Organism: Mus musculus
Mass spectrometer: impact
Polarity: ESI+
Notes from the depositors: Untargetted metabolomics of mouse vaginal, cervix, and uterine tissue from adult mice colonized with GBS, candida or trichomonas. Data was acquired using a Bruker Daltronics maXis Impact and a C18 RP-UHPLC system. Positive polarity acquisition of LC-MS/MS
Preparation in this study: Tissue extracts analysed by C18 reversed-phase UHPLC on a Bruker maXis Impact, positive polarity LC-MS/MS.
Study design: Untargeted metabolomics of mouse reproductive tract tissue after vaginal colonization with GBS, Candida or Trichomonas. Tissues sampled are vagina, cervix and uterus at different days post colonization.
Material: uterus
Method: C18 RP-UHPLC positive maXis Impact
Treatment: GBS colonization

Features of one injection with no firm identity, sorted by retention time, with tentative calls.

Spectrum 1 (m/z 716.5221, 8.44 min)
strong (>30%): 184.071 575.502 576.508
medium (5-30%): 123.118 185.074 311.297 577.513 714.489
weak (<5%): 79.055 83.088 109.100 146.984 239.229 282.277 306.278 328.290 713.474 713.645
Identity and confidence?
The ion is C39H75NO8P+. This scan alone may not settle the call.

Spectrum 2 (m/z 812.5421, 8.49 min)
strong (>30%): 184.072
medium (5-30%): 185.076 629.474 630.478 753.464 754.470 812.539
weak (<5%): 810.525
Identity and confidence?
Tentative composition C44H79NO10P+. Class: Glycerophospholipids. This scan alone may not settle the call.
Annotated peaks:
- 754.470 C40H69NO10P+ (C4H10 lost)
- 812.539 C44H79NO10P+ precursor

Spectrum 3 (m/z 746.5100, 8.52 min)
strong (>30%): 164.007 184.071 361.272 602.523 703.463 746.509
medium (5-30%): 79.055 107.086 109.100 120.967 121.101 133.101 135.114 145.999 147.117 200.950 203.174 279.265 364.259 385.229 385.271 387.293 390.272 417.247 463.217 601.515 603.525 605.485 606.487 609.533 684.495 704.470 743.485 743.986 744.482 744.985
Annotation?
Tentative composition C41H74NNaO7P+.
Annotated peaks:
- 79.055 C6H7+
- 107.086 C8H11+
- 121.101 C9H13+
- 133.101 C10H13+
- 145.999 C2H6NNaO3P+
- 147.117 C11H15+
- 164.007 C2H8NNaO4P+
- 279.265 C17H36NaO+
- 390.272 C18H42NNaO4P+
- 703.463 C39H69NaO7P+ (C2H5N lost)
- 704.470 C39H70NaO7P+•
- 746.509 C41H74NNaO7P+ precursor

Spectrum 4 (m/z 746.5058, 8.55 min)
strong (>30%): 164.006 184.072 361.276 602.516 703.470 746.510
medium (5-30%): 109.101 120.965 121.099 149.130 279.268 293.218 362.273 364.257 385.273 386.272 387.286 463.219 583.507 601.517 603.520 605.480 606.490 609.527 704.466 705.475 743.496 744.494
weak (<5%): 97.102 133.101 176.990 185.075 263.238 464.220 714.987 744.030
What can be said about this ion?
Tentative composition C41H74NNaO7P+.
Annotated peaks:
- 97.102 C7H13+
- 109.101 C8H13+
- 133.101 C10H13+
- 263.238 C18H31O+
- 279.268 C19H35O+
- 387.286 C23H40NaO3+
- 463.219 C23H37NaO6P+
- 464.220 C22H36NNaO6P+
- 602.516 C38H68NO4+
- 606.490 C40H64NO3+
- 703.470 C39H69NaO7P+ (C2H5N lost)
- 704.466 C38H68NNaO7P+ (C3H6 lost)
- 746.510 C41H74NNaO7P+ precursor

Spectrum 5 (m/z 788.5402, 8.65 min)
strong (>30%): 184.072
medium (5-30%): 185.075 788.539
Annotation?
Likely the lipid PS 36:2 (C42H78NO10P, [M+H]+).

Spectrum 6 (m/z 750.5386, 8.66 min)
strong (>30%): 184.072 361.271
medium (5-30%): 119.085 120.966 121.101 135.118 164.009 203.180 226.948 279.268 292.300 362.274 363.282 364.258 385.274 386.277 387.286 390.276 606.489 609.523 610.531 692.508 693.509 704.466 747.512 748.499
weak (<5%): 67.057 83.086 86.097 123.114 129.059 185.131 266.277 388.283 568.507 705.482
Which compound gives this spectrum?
The ion is C43H77NO7P+.

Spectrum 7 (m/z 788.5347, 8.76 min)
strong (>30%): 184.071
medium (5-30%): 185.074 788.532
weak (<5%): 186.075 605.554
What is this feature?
Tentative composition C40H80NNaO10P+. Another ion of the same compound would help confirm this.

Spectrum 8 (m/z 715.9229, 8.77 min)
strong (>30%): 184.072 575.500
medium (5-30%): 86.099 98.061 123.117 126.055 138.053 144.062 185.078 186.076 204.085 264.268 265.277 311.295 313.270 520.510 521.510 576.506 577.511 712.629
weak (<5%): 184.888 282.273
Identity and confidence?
By mass alone: 123.117 C9H15+, 98.061 C5H8NO+.

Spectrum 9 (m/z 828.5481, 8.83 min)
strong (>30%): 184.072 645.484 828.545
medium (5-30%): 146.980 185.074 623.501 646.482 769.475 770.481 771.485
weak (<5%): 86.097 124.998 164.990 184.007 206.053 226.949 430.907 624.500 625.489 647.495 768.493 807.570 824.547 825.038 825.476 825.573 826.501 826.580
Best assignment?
Tentative composition C46H80NNaO8P+. Class: Glycerophospholipids.
Annotated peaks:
- 769.475 C43H71NaO8P+ (C3H9N lost)
- 770.481 C43H72NaO8P+•
- 828.545 C46H80NNaO8P+ precursor

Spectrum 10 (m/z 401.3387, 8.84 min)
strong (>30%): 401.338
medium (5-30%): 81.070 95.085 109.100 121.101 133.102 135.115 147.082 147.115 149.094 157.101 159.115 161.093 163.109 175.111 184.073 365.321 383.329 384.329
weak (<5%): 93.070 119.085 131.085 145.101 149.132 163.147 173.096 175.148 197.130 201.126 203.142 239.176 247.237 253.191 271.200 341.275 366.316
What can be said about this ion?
Tentative composition C27H45O2+. Class: Steroids and steroid derivatives.
Annotated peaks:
- 81.070 C6H9+
- 93.070 C7H9+
- 95.085 C7H11+
- 109.100 C8H13+
- 119.085 C9H11+
- 121.101 C9H13+
- 131.085 C10H11+
- 133.102 C10H13+
- 145.101 C11H13+
- 149.132 C11H17+
- 157.101 C12H13+
- 173.096 C12H13O+
- 175.111 C12H15O+
- 175.148 C13H19+
- 201.126 C14H17O+
- 203.142 C14H19O+
- 365.321 C27H41+ (2 H2O lost)
- 383.329 C27H43O+ (H2O lost)
- 401.338 C27H45O2+ precursor
Candidates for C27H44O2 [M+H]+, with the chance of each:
- 7-Oxocholesterol, CC(C)CCCC(C)C1CCC2C3C(=O)C=C4CC(O)CCC4(C)C3CCC12C 0.07
- alfacalcidol, C=C1C(=CC=C2CCCC3(C)C2CCC3C(C)CCCC(C)C)CC(O)CC1O 0.06
- none of these 0.87

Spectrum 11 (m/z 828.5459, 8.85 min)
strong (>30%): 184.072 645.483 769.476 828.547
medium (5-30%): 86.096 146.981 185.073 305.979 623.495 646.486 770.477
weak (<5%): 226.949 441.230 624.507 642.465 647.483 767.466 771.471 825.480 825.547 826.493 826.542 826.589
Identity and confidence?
Tentative composition C46H80NNaO8P+.
Annotated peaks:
- 86.096 C5H12N+
- 146.981 C2H5NaO4P+
- 769.476 C43H71NaO8P+ (C3H9N lost)
- 770.477 C42H70NNaO8P+ (C4H10 lost)

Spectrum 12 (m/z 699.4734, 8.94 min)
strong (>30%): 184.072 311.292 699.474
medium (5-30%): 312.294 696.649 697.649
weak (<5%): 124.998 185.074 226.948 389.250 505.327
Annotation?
Tentative composition C37H68N2O8P+. This scan alone may not settle the call.

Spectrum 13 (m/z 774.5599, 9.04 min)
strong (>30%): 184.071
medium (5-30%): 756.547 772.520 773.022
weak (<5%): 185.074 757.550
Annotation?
The ion is C42H81NO9P+. This scan alone may not settle the call.

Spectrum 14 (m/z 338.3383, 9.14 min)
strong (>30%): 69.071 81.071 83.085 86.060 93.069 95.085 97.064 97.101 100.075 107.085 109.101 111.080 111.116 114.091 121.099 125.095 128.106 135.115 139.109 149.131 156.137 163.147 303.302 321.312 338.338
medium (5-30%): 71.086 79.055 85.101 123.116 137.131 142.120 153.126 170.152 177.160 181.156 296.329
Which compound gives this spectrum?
Mass differences fit NH3 to 321.312, H2O + NH3 to 303.302, C2H2O to 296.329. By mass alone: 111.116 C8H15+, 109.101 C8H13+, 97.101 C7H13+, 95.085 C7H11+, 93.069 C7H9+, 86.060 C4H8NO+, 85.101 C6H13+, 83.085 C6H11+, 81.071 C6H9+, 79.055 C6H7+, 71.086 C5H11+.

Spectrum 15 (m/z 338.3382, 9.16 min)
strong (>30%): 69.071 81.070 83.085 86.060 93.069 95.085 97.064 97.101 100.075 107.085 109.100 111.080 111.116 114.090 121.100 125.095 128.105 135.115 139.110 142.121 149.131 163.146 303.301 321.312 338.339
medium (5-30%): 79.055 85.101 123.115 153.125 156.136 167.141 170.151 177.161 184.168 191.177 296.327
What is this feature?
Mass differences fit NH3 to 321.312, H2O + NH3 to 303.301, C2H2O to 296.327. By mass alone: 107.085 C8H11+, 97.101 C7H13+, 95.085 C7H11+, 93.069 C7H9+, 86.060 C4H8NO+, 85.101 C6H13+, 83.085 C6H11+, 81.070 C6H9+, 79.055 C6H7+.

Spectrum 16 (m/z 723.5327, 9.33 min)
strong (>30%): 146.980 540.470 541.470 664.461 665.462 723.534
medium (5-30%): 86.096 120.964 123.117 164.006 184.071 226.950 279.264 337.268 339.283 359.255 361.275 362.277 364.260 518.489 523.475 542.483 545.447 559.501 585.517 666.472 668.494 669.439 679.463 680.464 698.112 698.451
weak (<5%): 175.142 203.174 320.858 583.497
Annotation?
Mass differences fit C3H9N to 664.461. By mass alone: 123.117 C9H15+, 86.096 C5H12N+.
